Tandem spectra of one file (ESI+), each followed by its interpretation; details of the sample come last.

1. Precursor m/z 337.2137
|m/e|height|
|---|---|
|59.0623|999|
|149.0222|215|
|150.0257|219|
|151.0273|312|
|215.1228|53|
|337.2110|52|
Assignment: Tentative composition C18H34KO3+. Another ion of the same compound would help confirm this. Much of the strong signal is not assigned to this ion. It comes off at 1.3 min.

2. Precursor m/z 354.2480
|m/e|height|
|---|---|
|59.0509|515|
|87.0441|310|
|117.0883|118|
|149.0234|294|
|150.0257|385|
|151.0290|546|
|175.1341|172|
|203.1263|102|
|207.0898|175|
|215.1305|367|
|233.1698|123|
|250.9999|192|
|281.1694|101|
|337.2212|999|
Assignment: Tentative composition C16H36NO7+. This spectrum alone may not be enough to confirm it. Much of the strong signal is not assigned to this ion. It comes off at 1.3 min.

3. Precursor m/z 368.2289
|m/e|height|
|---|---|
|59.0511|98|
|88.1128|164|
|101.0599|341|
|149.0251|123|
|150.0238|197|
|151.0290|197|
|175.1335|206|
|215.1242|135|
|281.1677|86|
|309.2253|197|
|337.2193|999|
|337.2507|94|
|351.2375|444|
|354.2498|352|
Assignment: Fragments with one fitting formula: 88.1128 C5H14N+. It comes off at 1.3 min.

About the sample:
Sample origin: Mus musculus
Material: lipid standards
Method: QTOF positive mode
Run type: standard
Dataset: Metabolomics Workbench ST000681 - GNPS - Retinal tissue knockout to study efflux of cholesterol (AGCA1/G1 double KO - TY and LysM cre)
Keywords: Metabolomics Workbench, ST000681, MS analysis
